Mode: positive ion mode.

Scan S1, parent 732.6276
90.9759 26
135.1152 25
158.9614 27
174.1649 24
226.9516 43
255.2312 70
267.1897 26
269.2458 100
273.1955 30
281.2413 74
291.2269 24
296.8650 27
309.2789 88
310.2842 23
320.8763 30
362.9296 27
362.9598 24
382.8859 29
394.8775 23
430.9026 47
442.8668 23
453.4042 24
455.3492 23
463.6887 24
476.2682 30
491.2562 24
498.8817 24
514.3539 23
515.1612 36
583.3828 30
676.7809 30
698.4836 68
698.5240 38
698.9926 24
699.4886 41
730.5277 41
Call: Candidate ion formulas, none certain: C42H87NO6P+ (32% of fragment height). RT = 9.9 min

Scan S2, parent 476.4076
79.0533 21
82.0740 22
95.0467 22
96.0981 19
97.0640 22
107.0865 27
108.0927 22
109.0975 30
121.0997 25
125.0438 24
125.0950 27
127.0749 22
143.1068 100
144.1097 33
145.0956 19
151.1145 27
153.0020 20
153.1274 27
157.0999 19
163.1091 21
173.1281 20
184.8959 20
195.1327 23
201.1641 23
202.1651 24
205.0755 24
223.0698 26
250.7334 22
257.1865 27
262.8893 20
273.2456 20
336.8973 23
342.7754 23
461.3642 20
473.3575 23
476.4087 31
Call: Small ions: 145.0956 C6H13N2O2+, 107.0865 C8H11+. RT = 9.1 min

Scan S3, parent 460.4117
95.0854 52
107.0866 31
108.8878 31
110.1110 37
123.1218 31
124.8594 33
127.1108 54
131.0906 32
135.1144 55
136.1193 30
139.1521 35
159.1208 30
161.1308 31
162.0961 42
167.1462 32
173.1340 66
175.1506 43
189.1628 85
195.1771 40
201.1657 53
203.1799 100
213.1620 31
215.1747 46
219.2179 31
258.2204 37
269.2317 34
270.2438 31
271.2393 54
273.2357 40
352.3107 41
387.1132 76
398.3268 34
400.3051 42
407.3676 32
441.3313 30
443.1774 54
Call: Best ion formula, uncertain: C30H54NO2+. A better scan would help confirm this. Some main peaks are unassigned, so the spectrum may be mixed. RT = 8.5 min

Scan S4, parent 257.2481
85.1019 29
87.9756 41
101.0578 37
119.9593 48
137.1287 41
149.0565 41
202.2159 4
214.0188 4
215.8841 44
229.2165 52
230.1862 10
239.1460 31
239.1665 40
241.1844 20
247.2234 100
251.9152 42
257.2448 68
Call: Best ion formula, uncertain: C16H33O2+. Some main peaks are unassigned, so the spectrum may be mixed. RT = 8.5 min

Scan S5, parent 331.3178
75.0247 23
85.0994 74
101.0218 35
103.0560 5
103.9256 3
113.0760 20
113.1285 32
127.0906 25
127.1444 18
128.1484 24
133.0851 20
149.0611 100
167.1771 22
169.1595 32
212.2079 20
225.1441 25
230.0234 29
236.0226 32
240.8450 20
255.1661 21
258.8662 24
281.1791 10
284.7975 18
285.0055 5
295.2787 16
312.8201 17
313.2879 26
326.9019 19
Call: Best ion formula, uncertain: C20H43O3+. A better scan would help confirm this. Some main peaks are unassigned, so the spectrum may be mixed. RT = 8.4 min

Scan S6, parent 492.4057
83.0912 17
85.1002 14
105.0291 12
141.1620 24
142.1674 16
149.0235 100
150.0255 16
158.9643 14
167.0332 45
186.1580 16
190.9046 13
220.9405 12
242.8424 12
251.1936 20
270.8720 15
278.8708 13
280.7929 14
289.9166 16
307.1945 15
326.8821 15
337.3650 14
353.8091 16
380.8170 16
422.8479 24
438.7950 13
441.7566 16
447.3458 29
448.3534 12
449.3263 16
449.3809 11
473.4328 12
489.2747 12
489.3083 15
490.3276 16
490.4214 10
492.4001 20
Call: Best ion formula, uncertain: C30H54NO4+. Some main peaks are unassigned, so the spectrum may be mixed. RT = 9.6 min

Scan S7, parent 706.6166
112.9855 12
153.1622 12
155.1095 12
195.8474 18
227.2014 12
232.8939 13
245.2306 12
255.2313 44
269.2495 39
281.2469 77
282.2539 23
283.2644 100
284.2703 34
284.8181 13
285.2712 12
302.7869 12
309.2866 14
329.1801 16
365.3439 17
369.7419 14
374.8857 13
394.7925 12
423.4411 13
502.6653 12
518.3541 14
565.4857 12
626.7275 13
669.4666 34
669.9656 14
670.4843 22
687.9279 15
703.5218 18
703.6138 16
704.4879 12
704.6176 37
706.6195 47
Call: Small ions: 153.1622 C11H21+. Candidate ion formulas, none certain: C40H84NO8+ (49% of fragment height); C47H80NO3+ (49% of fragment height). RT = 9.6 min

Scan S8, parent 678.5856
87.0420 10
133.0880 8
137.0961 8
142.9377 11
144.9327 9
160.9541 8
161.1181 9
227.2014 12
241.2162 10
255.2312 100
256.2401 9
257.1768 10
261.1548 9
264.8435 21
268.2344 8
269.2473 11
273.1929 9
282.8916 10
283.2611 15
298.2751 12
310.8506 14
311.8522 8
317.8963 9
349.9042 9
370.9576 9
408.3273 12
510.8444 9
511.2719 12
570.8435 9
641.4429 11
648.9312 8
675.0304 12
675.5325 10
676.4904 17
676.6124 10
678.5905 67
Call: Candidate ion formulas, none certain: C45H76NO3+ (49% of fragment height). RT = 9.4 min

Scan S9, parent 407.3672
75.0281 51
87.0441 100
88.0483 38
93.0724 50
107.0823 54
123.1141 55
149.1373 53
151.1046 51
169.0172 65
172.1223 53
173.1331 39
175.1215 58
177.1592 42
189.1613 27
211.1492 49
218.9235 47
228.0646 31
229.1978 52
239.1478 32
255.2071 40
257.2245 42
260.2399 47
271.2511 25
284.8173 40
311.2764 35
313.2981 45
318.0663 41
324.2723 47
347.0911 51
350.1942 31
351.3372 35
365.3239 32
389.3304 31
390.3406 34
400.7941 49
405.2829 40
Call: Mass differences fit NH3 to 390.3406. Small ions: 173.1331 C13H17+, 87.0441 C4H7O2+. RT = 8.3 min

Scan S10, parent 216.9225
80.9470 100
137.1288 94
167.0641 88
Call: Probably not a sample metabolite as such: salt cluster ion, C2O2ClF3Na3+. A better scan would help confirm this. RT = 9.7 min

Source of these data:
Source: Homo sapiens
Instrument: maXis
This injection: method: C18 positive ESI, maXis Q-TOF; time: week 9; material: skin swab, Arm; treatment: personal products resumed; clinical group: healthy
Data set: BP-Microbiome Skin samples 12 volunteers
